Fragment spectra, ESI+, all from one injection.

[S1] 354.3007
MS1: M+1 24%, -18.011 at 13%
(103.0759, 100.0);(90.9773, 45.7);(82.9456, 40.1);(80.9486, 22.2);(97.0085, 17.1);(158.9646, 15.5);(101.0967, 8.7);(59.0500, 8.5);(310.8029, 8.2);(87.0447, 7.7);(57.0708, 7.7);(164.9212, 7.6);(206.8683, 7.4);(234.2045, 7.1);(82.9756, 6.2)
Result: Ion formula probably C21H40NO3+. A better scan would help confirm this. Much of the strong signal is not assigned to this ion. RT 169 s. Collision energy 27.5.

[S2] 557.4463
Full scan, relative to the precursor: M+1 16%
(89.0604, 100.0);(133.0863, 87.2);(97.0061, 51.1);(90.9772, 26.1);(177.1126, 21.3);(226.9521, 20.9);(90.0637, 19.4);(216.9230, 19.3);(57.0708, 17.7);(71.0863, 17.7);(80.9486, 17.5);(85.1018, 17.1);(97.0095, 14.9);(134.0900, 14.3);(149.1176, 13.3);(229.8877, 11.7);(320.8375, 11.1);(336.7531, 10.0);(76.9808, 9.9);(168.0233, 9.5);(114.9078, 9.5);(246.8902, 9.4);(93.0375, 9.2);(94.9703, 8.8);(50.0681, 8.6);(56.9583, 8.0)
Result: [M+NH4]+ of C28H58O9; a weak lead is Octaethylene glycol monododecyl ether, CCCCCCCCCCCCOCCOCCOCCOCCOCCOCCOCCOCCO or something close to it. Likely class: Organooxygen compounds. What was isolated is the M+1 isotope of that ion. (p = 0.61). RT 175 s. Collision energy 27.5.

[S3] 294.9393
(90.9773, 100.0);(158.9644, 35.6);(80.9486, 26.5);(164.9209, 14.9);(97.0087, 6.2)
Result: Likely inorganic or metal-containing ion. (p = 0.80) The spectrum may be mixed. RT 169 s. Collision energy 27.5.

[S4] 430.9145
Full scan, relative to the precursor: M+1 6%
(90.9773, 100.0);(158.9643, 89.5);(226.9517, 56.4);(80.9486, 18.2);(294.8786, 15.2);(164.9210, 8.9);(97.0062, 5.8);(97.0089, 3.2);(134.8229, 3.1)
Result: Probably not a sample metabolite as such: salt cluster ion, C6H6O12Na7+. (p = 0.84). RT 176 s. Collision energy 27.5.

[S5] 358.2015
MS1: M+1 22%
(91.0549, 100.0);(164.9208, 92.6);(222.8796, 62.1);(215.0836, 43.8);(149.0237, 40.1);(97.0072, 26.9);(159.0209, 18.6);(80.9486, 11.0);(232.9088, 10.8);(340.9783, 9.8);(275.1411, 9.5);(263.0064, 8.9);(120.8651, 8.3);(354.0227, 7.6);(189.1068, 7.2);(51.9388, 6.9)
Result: Ion formula probably C21H28NO4+. This spectrum alone may not be enough to confirm it. Much of the strong signal is not assigned to this ion. RT 173 s. Collision energy 27.5.

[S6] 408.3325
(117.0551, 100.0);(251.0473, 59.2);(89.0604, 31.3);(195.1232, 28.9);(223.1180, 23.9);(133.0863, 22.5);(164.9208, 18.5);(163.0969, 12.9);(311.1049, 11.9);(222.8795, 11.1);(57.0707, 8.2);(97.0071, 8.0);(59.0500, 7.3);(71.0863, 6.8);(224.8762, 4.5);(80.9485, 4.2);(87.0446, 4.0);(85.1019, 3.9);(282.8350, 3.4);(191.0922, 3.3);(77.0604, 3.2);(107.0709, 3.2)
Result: Likely formula C21H42O6 ([M+NH4]+, ion C21H46NO6+). (p = 0.81) The spectrum may be mixed. RT 172 s. Collision energy 27.5.
Peaks: 57.0707 = C4H9+ | 59.0500 = C3H7O+ | 71.0863 = C5H11+ | 117.0551 = C5H9O3+ | 163.0969 = C7H15O4+ | 195.1232 = C8H19O5+ | 223.1180 = C9H19O6+
Candidates for C21H42O6 [M+NH4]+, with the chance of each: 0.43 methyl 2-[2-[2-(2-dodecoxyethoxy)ethoxy]ethoxy]acetate, CCCCCCCCCCCCOCCOCCOCCOCC(=O)OC | 0.57 none of these

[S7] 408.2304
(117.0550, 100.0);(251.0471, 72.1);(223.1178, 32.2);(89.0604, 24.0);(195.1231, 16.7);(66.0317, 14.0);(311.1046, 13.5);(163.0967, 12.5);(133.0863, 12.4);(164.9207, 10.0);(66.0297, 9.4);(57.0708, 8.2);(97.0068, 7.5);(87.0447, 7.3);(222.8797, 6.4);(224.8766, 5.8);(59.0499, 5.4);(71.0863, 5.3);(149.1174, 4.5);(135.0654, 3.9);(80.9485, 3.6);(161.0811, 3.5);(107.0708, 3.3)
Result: Fragments with one fitting formula: 163.0967 C7H15O4+, 133.0863 C6H13O3+, 117.0550 C5H9O3+, 89.0604 C4H9O2+, 87.0447 C4H7O2+. Often a marker: 89.0604 (polyethylene glycol unit); isomers are possible. Formula: undetermined. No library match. The spectrum may be mixed. RT 176 s. Collision energy 27.5.

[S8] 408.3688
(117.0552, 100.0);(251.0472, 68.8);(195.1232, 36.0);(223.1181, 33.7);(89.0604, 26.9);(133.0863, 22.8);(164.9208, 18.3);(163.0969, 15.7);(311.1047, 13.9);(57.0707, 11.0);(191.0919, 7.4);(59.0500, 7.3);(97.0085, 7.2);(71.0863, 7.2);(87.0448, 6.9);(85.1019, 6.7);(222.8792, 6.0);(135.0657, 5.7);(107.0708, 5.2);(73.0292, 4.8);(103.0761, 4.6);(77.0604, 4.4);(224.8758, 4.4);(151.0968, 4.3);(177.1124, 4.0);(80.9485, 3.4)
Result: Ion formula probably C22H50NO5+. This spectrum alone may not be enough to confirm it. (p = 0.71) The spectrum may be mixed. RT 172 s. Collision energy 27.5.
Peaks: 57.0707 = C4H9+ | 59.0500 = C3H7O+ | 71.0863 = C5H11+ | 73.0292 = C3H5O2+ | 77.0604 = C3H9O2+ | 85.1019 = C6H13+ | 87.0448 = C4H7O2+ | 103.0761 = C5H11O2+ | 107.0708 = C4H11O3+ | 117.0552 = C5H9O3+ | 135.0657 = C5H11O4+ | 151.0968 = C6H15O4+ | 163.0969 = C7H15O4+ | 195.1232 = C8H19O5+
Candidates for C22H46O5 [M+NH4]+, with the chance of each: 0.19 2-[2-[2-(2-tetradecoxyethoxy)ethoxy]ethoxy]ethanol, CCCCCCCCCCCCCCOCCOCCOCCOCCO | 0.81 none of these

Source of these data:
Species: Homo sapiens
Mass spectrometer: Thermo Q Exactive Orbitrap
This injection: treatment: adipogenic differentiation cocktail; method: hexane phase; reversed phase C18; positive mode; material: Adipocyte spheroids; strain: TERT-hWA; extract: hexane phase; time: day 6
Data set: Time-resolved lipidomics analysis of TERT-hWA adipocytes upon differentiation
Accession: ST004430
